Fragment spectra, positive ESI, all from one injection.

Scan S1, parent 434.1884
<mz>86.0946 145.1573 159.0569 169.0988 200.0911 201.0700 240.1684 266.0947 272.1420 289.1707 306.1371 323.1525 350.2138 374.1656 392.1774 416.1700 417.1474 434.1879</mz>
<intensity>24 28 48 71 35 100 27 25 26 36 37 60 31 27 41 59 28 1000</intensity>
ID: Precursor loses C2H2O to 392.1774, C2H4O2 to 374.1656. By mass alone: 145.1573 C9H21O+. It comes off at 1.6 min.

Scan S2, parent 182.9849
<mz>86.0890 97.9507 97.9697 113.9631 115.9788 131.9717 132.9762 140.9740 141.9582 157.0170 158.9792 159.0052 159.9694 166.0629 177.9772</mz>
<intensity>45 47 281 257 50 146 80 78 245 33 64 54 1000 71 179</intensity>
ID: Likely inorganic or metal-containing ion. It comes off at 1.6 min.

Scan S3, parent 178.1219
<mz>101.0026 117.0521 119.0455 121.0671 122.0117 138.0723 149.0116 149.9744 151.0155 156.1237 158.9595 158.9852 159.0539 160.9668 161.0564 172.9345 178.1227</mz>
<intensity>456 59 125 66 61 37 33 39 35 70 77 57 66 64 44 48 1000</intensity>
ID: Ion formula probably C11H16NO+. This scan alone may not settle the call. It comes off at 1.6 min.

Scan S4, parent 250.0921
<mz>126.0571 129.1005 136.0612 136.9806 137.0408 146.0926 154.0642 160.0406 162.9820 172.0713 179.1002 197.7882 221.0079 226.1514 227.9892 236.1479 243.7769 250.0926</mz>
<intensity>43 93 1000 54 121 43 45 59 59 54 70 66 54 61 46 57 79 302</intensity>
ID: Likely formula C10H11N5O3 ([M+H]+, ion C10H12N5O3+). This scan alone may not settle the call. It comes off at 1.6 min.
Chance of each structure for C10H11N5O3 [M+H]+: Nc1ncnc2c1ncn2C1OC(CO)C=C1O (8%); Nc1ncnc2c1ncn2C1C=C(O)C(CO)O1 (in silico) (5%); Nc1ncnc2c1ncn2C1OC(CO)C2OC21 (3%); not listed (84%)
Peak formulas, by exact mass: 136.0612 C5H6N5+; 172.0713 C6H10N3O3+; 250.0926 C10H12N5O3+ precursor

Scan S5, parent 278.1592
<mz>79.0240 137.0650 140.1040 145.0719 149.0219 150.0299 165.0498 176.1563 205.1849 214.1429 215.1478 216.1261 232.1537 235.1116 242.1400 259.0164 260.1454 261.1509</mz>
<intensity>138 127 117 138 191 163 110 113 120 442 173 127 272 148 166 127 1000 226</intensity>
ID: Ion formula probably C12H24NO6+. It comes off at 1.6 min.

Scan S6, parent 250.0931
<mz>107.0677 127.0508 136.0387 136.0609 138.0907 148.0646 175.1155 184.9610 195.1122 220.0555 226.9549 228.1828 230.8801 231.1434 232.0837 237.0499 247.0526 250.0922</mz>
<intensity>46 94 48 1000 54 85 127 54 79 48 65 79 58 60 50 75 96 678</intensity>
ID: Ion formula probably C10H12N5O3+. It comes off at 1.6 min.
Peak formulas, by exact mass: 127.0508 C5H7N2O2+; 136.0387 C7H6NO2+; 136.0609 C5H6N5+; 138.0907 C8H12NO+; 250.0922 C10H12N5O3+ precursor

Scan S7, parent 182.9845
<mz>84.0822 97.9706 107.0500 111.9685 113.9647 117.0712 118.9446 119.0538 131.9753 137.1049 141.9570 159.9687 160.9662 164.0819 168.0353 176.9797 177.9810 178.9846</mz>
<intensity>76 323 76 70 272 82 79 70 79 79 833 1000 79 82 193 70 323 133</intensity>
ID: Likely inorganic or metal-containing ion. It comes off at 1.6 min.

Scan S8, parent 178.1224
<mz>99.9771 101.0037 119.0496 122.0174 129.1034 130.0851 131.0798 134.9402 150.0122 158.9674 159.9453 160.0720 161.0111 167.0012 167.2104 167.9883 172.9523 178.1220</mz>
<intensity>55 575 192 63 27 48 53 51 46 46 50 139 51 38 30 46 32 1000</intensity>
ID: Ion formula probably C11H16NO+. It comes off at 1.6 min.

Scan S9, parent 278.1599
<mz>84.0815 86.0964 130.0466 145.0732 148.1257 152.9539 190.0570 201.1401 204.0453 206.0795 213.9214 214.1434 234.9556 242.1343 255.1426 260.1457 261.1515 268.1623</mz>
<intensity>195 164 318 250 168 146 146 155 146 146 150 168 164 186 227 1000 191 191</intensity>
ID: Precursor loses CH2O2 + H2O to 214.1434. By mass alone: 86.0964 C5H12N+, 84.0815 C5H10N+. Often a marker: 86.0964 (leucine or isoleucine immonium), 84.0815 (lysine or pipecolate immonium); isomers are possible. It comes off at 1.7 min.

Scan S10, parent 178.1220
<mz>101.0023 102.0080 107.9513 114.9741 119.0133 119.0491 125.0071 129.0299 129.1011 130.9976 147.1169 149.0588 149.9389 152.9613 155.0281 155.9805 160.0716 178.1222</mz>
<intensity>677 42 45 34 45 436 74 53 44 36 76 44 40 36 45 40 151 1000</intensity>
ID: Ion formula probably C11H16NO+. It comes off at 1.7 min.

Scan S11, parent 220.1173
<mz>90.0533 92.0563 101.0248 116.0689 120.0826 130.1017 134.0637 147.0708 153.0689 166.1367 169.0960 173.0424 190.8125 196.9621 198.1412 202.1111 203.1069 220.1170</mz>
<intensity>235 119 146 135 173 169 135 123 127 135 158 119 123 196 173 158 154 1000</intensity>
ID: Ion formula probably C9H18NO5+. Much of the strong signal is not assigned to this ion. It comes off at 1.7 min.

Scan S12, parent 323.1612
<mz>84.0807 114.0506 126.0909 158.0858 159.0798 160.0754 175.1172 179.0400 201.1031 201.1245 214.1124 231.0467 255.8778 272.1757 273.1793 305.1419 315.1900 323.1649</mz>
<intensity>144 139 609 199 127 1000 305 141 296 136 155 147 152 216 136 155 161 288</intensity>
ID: By mass alone: 84.0807 C5H10N+. It comes off at 1.7 min.

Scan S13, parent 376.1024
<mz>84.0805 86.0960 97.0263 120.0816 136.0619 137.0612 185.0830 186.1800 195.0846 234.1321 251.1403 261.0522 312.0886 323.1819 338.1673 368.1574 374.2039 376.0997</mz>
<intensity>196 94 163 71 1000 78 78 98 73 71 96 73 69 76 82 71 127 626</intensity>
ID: Likely formula C12H18N5O7P ([M+H]+, ion C12H19N5O7P+). This scan alone may not settle the call. It comes off at 1.7 min.
Chance of each structure for C12H18N5O7P [M+H]+: CCOP(=O)(O)OCC1OC(n2cnc3c(N)ncnc32)C(O)C1O (21%); not listed (79%)
Peak formulas, by exact mass: 84.0805 C5H10N+; 86.0960 C5H12N+; 97.0263 C3H3N3O+•; 376.0997 C12H19N5O7P+ precursor

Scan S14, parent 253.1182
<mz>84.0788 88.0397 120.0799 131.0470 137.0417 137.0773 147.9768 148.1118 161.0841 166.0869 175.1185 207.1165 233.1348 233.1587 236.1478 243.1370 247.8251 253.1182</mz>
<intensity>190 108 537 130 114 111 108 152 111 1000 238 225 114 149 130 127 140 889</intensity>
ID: Ion formula C12H17N2O4+; adduct and structure open. This scan alone may not settle the call. It comes off at 1.7 min.

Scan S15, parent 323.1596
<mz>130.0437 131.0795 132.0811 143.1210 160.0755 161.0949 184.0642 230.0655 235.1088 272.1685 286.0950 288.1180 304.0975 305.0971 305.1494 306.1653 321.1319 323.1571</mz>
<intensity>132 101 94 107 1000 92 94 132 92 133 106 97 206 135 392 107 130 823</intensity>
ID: Ion formula probably C16H23N2O5+. It comes off at 1.7 min.
Peak formulas, by exact mass: 132.0811 C9H10N+; 160.0755 C10H10NO+; 161.0949 C11H13O+; 305.1494 C16H21N2O4+; 323.1571 C16H23N2O5+ precursor

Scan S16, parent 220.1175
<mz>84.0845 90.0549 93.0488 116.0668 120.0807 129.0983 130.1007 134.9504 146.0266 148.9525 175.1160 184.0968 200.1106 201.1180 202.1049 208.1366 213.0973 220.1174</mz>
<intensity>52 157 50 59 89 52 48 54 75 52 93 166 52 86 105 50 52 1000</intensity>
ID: Likely formula C9H17NO5 ([M+H]+, ion C9H18NO5+). It comes off at 1.7 min.

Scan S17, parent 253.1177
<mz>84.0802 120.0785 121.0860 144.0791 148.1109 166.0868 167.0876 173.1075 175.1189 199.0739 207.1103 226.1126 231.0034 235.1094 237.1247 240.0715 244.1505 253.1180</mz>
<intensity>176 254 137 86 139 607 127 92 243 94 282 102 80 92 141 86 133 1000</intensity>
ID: Likely formula C12H16N2O4 ([M+H]+, ion C12H17N2O4+). It comes off at 1.8 min.

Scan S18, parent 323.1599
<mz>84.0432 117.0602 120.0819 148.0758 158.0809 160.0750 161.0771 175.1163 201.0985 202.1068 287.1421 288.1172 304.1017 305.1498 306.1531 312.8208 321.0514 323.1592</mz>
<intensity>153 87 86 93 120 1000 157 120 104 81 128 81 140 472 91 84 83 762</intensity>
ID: Ion formula probably C16H23N2O5+. It comes off at 1.8 min.
Peak formulas, by exact mass: 84.0432 C4H6NO+; 148.0758 C9H10NO+; 158.0809 C7H12NO3+; 160.0750 C10H10NO+; 202.1068 C9H16NO4+; 305.1498 C16H21N2O4+; 323.1592 C16H23N2O5+ precursor

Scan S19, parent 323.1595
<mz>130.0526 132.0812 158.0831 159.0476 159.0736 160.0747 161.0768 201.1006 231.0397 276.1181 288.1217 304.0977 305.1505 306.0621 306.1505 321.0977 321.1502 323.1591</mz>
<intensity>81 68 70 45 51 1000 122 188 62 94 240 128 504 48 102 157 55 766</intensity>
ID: Precursor loses H2O + NH3 to 288.1217. By mass alone: 132.0812 C9H10N+. It comes off at 1.8 min.

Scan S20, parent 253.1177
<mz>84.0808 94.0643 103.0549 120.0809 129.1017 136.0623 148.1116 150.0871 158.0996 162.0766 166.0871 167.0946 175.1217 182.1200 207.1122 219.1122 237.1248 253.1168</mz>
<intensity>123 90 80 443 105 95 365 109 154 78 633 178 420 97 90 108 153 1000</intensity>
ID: Ion formula probably C12H17N2O4+. It comes off at 1.8 min.
Peak formulas, by exact mass: 84.0808 C5H10N+; 94.0643 C6H8N+; 103.0549 C8H7+; 120.0809 C8H10N+; 129.1017 C6H13N2O+; 136.0623 C7H8N2O+•; 148.1116 C10H14N+; 167.0946 C9H13NO2+•; 175.1217 C11H15N2+; 207.1122 C11H15N2O2+; 253.1168 C12H17N2O4+ precursor

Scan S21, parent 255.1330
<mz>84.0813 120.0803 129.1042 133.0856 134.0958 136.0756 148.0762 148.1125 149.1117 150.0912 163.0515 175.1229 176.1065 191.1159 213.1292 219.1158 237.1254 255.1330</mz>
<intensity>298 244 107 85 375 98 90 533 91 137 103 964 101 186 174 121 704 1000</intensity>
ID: Tentatively pyrraline, NC(CCCCn1c(C=O)ccc1CO)C(=O)O (C12H18N2O4, [M+H]+). It comes off at 1.8 min.
Chance of each structure for C12H18N2O4 [M+H]+: pyrraline, NC(CCCCn1c(C=O)ccc1CO)C(=O)O (52%); not listed (48%)
Peak formulas, by exact mass: 84.0813 C5H10N+; 120.0803 C8H10N+; 133.0856 C6H13O3+; 134.0958 C9H12N+; 136.0756 C8H10NO+; 148.1125 C10H14N+; 150.0912 C9H12NO+; 175.1229 C11H15N2+; 176.1065 C11H14NO+; 191.1159 C11H15N2O+; 255.1330 C12H19N2O4+ precursor

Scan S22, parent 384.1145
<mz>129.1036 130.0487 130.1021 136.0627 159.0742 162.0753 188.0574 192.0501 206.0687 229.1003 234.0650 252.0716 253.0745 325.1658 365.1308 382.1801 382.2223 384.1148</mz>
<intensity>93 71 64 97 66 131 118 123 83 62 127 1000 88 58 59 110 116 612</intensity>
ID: Tentatively S-N6-succinyladenosine, O=C(O)CC(Nc1ncnc2c1ncn2C1OC(CO)C(O)C1O)C(=O)O (C14H17N5O8, [M+H]+). Class: Purine nucleosides. It comes off at 1.8 min.
Chance of each structure for C14H17N5O8 [M+H]+: S-N6-succinyladenosine, O=C(O)CC(Nc1ncnc2c1ncn2C1OC(CO)C(O)C1O)C(=O)O (60%); not listed (40%)
Peak formulas, by exact mass: 130.0487 C5H8NO3+; 162.0753 C6H12NO4+; 188.0574 C10H8N2O2+•; 252.0716 C9H10N5O4+; 384.1148 C14H18N5O8+ precursor

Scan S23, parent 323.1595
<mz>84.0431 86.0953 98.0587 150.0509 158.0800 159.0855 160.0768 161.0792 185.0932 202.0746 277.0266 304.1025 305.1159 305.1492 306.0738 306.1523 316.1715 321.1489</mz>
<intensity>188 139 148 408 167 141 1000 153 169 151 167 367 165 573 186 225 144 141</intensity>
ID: Ion formula probably C16H23N2O5+. It comes off at 1.8 min.

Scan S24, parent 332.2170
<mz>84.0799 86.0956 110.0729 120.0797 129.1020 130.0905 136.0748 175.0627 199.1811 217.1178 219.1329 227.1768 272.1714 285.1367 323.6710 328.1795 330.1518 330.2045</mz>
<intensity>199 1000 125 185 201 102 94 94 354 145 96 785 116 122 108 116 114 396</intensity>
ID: Ion formula probably C15H30N3O5+. This spectrum alone may not be enough to confirm it. It comes off at 1.8 min.

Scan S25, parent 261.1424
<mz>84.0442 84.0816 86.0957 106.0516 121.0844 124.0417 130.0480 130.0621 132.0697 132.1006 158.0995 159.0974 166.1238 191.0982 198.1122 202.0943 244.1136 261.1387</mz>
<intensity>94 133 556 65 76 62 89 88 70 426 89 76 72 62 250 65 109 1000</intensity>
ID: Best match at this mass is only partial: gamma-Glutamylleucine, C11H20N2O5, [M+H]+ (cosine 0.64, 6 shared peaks). Formula candidates: C11H21N2O5+ (61% of fragment height). Precursor loses C5H7NO3 to 132.1006. By mass alone: 121.0844 C5H13O3+, 86.0957 C5H12N+, 84.0442 C4H6NO+. Often a marker: 86.0957 (leucine or isoleucine immonium), 84.0442 (glutamate or glutamine fragment); isomers are possible. It comes off at 1.8 min.

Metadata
Species: Mus musculus
MS platform: maXis
Run details: health: autism spectrum disorder model
Dataset: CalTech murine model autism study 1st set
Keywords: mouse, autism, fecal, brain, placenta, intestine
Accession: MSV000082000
